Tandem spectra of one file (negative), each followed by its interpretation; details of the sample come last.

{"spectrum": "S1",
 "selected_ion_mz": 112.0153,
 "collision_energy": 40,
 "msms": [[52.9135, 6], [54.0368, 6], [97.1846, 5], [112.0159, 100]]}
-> Best ion formula, uncertain: C3H2N3O2-. A better scan would help confirm this. Eluted at 9.8 min.

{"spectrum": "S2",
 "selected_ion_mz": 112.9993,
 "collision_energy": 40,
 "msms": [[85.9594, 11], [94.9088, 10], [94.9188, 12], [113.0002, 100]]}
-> Best ion formula, uncertain: C3HN2O3-. Eluted at 9.8 min.

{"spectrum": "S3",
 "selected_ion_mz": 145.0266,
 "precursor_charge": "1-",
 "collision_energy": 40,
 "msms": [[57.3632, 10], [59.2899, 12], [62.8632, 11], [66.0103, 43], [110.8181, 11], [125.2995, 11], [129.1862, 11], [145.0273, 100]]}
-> Ion formula C5HN6-; adduct and structure open. A better scan would help confirm this. Eluted at 9.8 min.

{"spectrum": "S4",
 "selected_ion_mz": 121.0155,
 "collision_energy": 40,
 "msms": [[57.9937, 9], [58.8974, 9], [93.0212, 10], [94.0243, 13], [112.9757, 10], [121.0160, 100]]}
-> Best ion formula, uncertain: C4HN4O-. A better scan would help confirm this. Eluted at 9.8 min.

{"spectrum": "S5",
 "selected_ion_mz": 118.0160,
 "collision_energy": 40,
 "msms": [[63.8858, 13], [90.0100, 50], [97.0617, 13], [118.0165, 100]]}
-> Best ion formula, uncertain: C4N5-. Eluted at 9.8 min.

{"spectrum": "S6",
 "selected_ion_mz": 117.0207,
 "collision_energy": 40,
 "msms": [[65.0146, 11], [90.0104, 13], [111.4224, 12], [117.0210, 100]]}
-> Ion formula C5HN4-; adduct and structure open. Eluted at 9.8 min.

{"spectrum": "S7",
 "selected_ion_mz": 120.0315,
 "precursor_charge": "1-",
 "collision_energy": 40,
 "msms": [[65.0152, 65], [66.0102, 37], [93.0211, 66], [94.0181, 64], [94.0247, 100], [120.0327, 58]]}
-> Ion C4H2N5-, likely [M-H]- of C4H3N5; structure open. Eluted at 9.8 min.

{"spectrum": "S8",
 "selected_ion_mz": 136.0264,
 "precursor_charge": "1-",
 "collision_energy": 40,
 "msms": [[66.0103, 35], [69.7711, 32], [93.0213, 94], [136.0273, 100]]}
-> Ion C4H2N5O-, likely [M-H]- of C4H3N5O; structure open. Eluted at 9.9 min.

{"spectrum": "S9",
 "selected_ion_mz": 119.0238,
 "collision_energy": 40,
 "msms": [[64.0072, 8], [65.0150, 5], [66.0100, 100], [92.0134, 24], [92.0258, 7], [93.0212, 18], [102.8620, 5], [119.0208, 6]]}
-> Mass differences fit HCN to 92.0134. Eluted at 9.9 min.

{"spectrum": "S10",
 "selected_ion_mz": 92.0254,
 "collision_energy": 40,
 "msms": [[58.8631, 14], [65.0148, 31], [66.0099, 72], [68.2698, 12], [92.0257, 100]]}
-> Ion C4H2N3-, likely [M-H]- of C4H3N3; structure open. The spectrum may be mixed. Eluted at 9.9 min.

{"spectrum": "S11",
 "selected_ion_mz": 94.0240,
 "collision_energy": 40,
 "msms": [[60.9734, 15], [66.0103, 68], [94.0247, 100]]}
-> Ion C3HN4-, likely [M-H]- of C3H2N4; structure open. The selected precursor is its M+1 isotope peak. The spectrum may be mixed. Eluted at 9.9 min.

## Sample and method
Instrument: Thermo Orbitrap Exploris 120
Sample: run type: pooled QC; material: Colon; chromatography: HILIC; Atlantis Premier BEH Z-HILIC Column (2.1 × 100 mm, 1.7 μm)
Project: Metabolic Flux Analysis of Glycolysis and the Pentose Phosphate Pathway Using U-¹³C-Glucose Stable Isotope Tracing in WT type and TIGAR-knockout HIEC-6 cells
